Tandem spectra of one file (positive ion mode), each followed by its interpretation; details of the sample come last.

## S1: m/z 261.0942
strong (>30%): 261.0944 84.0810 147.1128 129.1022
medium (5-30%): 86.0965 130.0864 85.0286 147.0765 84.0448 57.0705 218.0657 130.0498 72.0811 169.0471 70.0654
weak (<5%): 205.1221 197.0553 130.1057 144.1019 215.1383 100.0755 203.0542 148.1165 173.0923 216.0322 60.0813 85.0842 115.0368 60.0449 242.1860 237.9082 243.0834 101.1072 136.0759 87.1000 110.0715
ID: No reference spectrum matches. Formula: undetermined. By mass alone: 130.0498 C5H8NO3+, 86.0965 C5H12N+, 85.0286 C4H5O2+, 84.0810 C5H10N+, 84.0448 C4H6NO+, 72.0811 C4H10N+, 70.0654 C4H8N+, 60.0813 C3H10N+, 60.0449 C2H6NO+, 57.0705 C4H9+. Possible markers: 86.0965 (leucine or isoleucine immonium), 85.0286 (the acylcarnitine marker), 84.0810 (lysine or pipecolate immonium). Retention time: 21 s.

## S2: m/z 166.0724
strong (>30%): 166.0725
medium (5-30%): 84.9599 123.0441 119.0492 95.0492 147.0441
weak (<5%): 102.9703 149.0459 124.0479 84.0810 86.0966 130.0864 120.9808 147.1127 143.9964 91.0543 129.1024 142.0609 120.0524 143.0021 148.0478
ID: C6H8N5O+; most likely C6H7N5O as [M+H]+. No structure assigned. Retention time: 22 s.

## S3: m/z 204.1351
strong (>30%): 204.1349 [precursor] 158.1290 [C7H16N3O+ (loss of CH2O2)]
medium (5-30%): 134.0812 [C5H12NO3+ (loss of C3H6N2)] 84.0810 [C5H10N+] 60.0449 [C2H6NO+] 72.0811 [C4H10N+] 129.1024 [C6H13N2O+ (loss of C2H5NO2)] 71.0495 [C4H7O+] 71.0607 [C3H7N2+] 130.0864 [C6H12NO2+ (loss of C2H6N2O)] 118.0864 [C5H12NO2+ (loss of C3H6N2O)] 138.0552 159.1129 [C7H15N2O2+ (loss of CH3NO)] 120.0810 57.0452 [C2H5N2+] 129.1387 [C7H17N2+ (loss of CHNO3)] 158.1177 126.0552 [C6H8NO2+ (loss of C2H10N2O)] 112.1122 [C7H14N+ (loss of CH4N2O3)] 140.1070 86.0967 [C5H12N+] 128.0706 [C6H10NO2+ (loss of C2H8N2O)] 117.0547 [C5H9O3+ (loss of C3H9N3)] 147.1128 [C6H15N2O2+ (loss of C2H3NO)] 144.0657 [C6H10NO3+ (loss of C2H8N2)] 85.0283 [C4H5O2+] 116.0704 [C5H10NO2+ (loss of C3H8N2O)]
weak (<5%): 100.0758 [C5H10NO+] 70.0656 [C4H8N+] 136.0758 84.0446 [C4H6NO+] 102.0916 [C5H12NO+] 88.0757 [C4H10NO+] 168.0659 128.9508 159.1326
ID: C8H18N3O3+; most likely C8H17N3O3 as [M+H]+. No structure assigned. (p = 0.71). Retention time: 22 s.

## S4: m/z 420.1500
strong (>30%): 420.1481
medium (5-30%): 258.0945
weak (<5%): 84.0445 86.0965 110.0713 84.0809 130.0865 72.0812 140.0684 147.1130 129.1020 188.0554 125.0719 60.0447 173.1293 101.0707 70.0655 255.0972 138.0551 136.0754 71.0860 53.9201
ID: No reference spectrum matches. Formula: undetermined. By mass alone: 125.0719 C6H9N2O+, 101.0707 C4H9N2O+, 86.0965 C5H12N+, 84.0809 C5H10N+, 84.0445 C4H6NO+, 72.0812 C4H10N+, 71.0860 C5H11+, 70.0655 C4H8N+, 60.0447 C2H6NO+. Possible markers: 86.0965 (leucine or isoleucine immonium), 84.0809 (lysine or pipecolate immonium), 84.0445 (glutamate or glutamine fragment). Retention time: 23 s.

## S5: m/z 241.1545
strong (>30%): 241.1547 [precursor]
medium (5-30%): 129.1025 [C6H13N2O+] 70.0655 [C4H8N+] 84.0810 [C5H10N+]
weak (<5%): 224.0905 86.0966 [C5H12N+] 110.0714 196.0967 [C10H14NO3+ (loss of C2H7N)] 196.0827 72.0810 [C4H10N+] 115.0869 [C5H11N2O+] 136.0758 [C8H10NO+] 150.0550 165.0648 112.0507 182.0794 97.0285 [C5H5O2+] 194.0811 168.0885 [C8H12N2O2+•] 84.0447 [C4H6NO+] 147.1129 [C6H15N2O2+ (loss of C6H6O)] 166.0719 156.0770 120.0808 [C8H10N+] 84.9599 179.0808 [C9H11N2O2+ (loss of C3H10O)] 128.1074 [C7H14NO+] 197.0866 222.0969 203.0371 140.0706 [C7H10NO2+] 130.0863 [C6H12NO2+] 135.0437 60.0449 [C2H6NO+] 128.0695 85.0841
ID: Best ion formula, uncertain: C12H21N2O3+. (p = 0.77). Retention time: 23 s.

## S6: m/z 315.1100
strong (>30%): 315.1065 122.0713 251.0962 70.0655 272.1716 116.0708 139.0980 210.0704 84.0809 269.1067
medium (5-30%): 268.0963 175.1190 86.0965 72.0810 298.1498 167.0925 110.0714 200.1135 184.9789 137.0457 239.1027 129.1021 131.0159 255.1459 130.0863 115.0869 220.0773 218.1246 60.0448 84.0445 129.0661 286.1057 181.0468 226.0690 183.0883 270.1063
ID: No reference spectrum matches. Formula: undetermined. By mass alone: 116.0708 C5H10NO2+, 115.0869 C5H11N2O+, 86.0965 C5H12N+, 84.0809 C5H10N+, 84.0445 C4H6NO+, 72.0810 C4H10N+, 70.0655 C4H8N+, 60.0448 C2H6NO+. Possible markers: 86.0965 (leucine or isoleucine immonium), 84.0809 (lysine or pipecolate immonium), 70.0655 (proline immonium). Retention time: 23 s.

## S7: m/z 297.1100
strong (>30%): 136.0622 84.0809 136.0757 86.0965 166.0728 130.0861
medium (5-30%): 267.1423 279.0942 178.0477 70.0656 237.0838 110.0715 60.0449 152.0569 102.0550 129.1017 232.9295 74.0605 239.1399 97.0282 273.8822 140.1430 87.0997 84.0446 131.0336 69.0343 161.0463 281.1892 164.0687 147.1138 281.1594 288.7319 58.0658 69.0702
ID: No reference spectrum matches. Formula: undetermined. By mass alone: 140.1430 C9H18N+, 102.0550 C4H8NO2+, 86.0965 C5H12N+, 84.0809 C5H10N+, 84.0446 C4H6NO+, 74.0605 C3H8NO+, 70.0656 C4H8N+, 69.0702 C5H9+, 69.0343 C4H5O+, 60.0449 C2H6NO+, 58.0658 C3H8N+. Possible markers: 86.0965 (leucine or isoleucine immonium), 84.0809 (lysine or pipecolate immonium). Retention time: 24 s.

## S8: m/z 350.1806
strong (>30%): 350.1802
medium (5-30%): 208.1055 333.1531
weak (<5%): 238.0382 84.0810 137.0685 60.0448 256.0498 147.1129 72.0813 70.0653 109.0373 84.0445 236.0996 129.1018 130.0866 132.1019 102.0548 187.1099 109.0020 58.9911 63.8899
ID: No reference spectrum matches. Formula: undetermined. Losses from the precursor: NH3 to 333.1531. By mass alone: 102.0548 C4H8NO2+, 84.0810 C5H10N+, 84.0445 C4H6NO+, 72.0813 C4H10N+, 70.0653 C4H8N+, 60.0448 C2H6NO+. Possible markers: 84.0810 (lysine or pipecolate immonium). Retention time: 24 s.

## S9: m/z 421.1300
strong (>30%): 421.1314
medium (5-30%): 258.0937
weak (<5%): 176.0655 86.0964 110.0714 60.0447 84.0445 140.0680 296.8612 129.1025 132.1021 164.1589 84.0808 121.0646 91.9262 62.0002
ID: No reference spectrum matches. Formula: undetermined. By mass alone: 86.0964 C5H12N+, 84.0808 C5H10N+, 84.0445 C4H6NO+, 60.0447 C2H6NO+. Possible markers: 86.0964 (leucine or isoleucine immonium), 84.0808 (lysine or pipecolate immonium), 84.0445 (glutamate or glutamine fragment). Retention time: 24 s.

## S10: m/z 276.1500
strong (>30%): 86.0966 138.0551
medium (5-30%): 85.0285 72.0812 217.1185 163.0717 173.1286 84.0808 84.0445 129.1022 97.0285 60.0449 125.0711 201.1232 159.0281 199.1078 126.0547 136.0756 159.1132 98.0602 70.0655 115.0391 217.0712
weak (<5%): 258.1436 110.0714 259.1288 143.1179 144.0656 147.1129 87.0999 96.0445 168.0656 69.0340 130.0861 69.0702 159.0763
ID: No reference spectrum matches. Formula: undetermined. By mass alone: 86.0966 C5H12N+, 84.0808 C5H10N+, 72.0812 C4H10N+, 70.0655 C4H8N+, 60.0449 C2H6NO+. Possible markers: 86.0966 (leucine or isoleucine immonium), 84.0808 (lysine or pipecolate immonium). Retention time: 24 s.

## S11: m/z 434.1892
strong (>30%): 434.1896 [precursor] 169.0973 [C8H13N2O2+]
medium (5-30%): 201.0692 72.0811 [C4H10N+] 127.0865 [C6H11N2O+] 323.1570 [C12H27N4O2S2+] 416.1790 [C17H30N5O3S2+ (loss of H2O)] 70.0656 [C4H8N+]
weak (<5%): 306.1284 392.1790 [C15H30N5O3S2+ (loss of C2H2O)] 288.1055 272.1420 [C12H22N3O2S+] 112.0394 [C5H6NO2+] 84.0811 [C5H10N+] 355.1785 [C16H27N4O3S+ (loss of CH5NOS)] 240.1710 [C12H22N3O2+] 235.0566 257.1976 [C12H25N4O2+] 112.1124 [C7H14N+] 266.0993 [C9H20N3O2S2+] 183.1130 [C9H15N2O2+] 159.0591 [C6H11N2OS+] 151.0865 [C8H11N2O+] 170.1010 289.1704 [C12H25N4O2S+] 202.0724 304.1136 110.0964 374.1705 308.2055 375.1529 267.1814 75.0920 198.1604 363.1138 141.1024
ID: C17H32N5O4S2+; most likely C17H31N5O4S2 as [M+H]+. No structure assigned. Likely class: Carboxylic acids and derivatives. (p = 0.86). Retention time: 26 s.

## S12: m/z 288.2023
strong (>30%): 288.2029 [precursor] 90.9768 70.0655 [C4H8N+] 86.0966 [C5H12N+] 84.0810 [C5H10N+] 175.1194 [C6H15N4O2+]
medium (5-30%): 72.0812 [C4H10N+] 100.0757 [C5H10NO+] 171.1490 [C9H19N2O+] 84.0446 [C4H6NO+] 237.9072 60.0561 187.1445 [C9H19N2O2+] 220.9352 130.0862 [C6H12NO2+] 129.1019 [C6H13N2O+] 74.0604 [C3H8NO+] 116.0706 [C5H10NO2+] 147.1128 [C6H15N2O2+] 125.0709 [C6H9N2O+] 56.0501 [C3H6N+] 143.1180 [C7H15N2O+] 265.9022 271.1764 [C12H23N4O3+ (loss of NH3)] 101.0711 [C4H9N2O+] 186.0414 84.9599 147.1419 88.0392 [C3H6NO2+] 208.8821
weak (<5%): 140.8402 59.0457
ID: Best ion formula, uncertain: C12H26N5O3+. (p = 0.73). Retention time: 26 s.

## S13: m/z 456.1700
strong (>30%): 456.1710 [precursor]
medium (5-30%): 279.1776 [C12H24N4NaO2+] 390.2109 [C17H29N5NaO4+ (loss of H2S2)]
weak (<5%): 280.1826 110.0712 [C5H8N3+] 149.0696 345.1399 268.8050 250.2825 393.2787 241.1902 64.9657
ID: C17H31N5NaO4S2+; most likely C17H31N5O4S2 as [M+Na]+. No structure assigned. Another ion of the same compound would help confirm this. (p = 0.81). Retention time: 26 s.

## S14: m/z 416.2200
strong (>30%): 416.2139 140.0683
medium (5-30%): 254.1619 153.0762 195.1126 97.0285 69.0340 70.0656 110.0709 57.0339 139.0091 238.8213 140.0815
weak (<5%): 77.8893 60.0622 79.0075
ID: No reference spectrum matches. Formula: undetermined. By mass alone: 140.0815 C6H10N3O+, 110.0709 C5H8N3+, 70.0656 C4H8N+, 69.0340 C4H5O+, 57.0339 C3H5O+. Possible markers: 110.0709 (histidine immonium), 70.0656 (proline immonium). Retention time: 27 s.

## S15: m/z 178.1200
strong (>30%): 178.1227 [precursor] 119.0492 [C8H7O+ (loss of C3H9N)] 86.0966 [C5H12N+ (loss of C6H4O)]
medium (5-30%): 70.0655 [C4H8N+] 160.0758 58.0656 [C3H8N+] 128.9508 91.0543 [C7H7+ (loss of C4H9NO)] 84.0810 [C5H10N+ (loss of C6H6O)] 147.1129 146.9615 130.0862 129.1021 120.0528
weak (<5%): 55.9349 172.9532 155.9751 130.9817 153.9561 161.0789 88.0215 135.9453 88.9685 153.9981 154.9422
ID: C11H16NO+; most likely C11H15NO as [M+H]+. No structure assigned. (p = 0.88). Retention time: 27 s.

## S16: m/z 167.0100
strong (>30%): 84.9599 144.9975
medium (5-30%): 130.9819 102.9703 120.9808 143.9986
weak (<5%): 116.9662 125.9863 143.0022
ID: Reads as inorganic or metal-containing ion. (p = 0.80). Retention time: 27 s.

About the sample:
Organism or sample type: Mus musculus
MS platform: Q Exactive
Preparation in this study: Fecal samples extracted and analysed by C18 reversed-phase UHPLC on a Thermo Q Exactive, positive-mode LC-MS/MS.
Strain: C57BL/6N
Medium: high-fat diet
Method: C18 RP UHPLC, Q Exactive, positive mode
Latitude and longitude as deposited: 42.06 N, 87.67 W
Material: feces
Time: before sleep disruption
Treatment: control (no sleep disruption)
Data set: ONR MouseStudy
Repository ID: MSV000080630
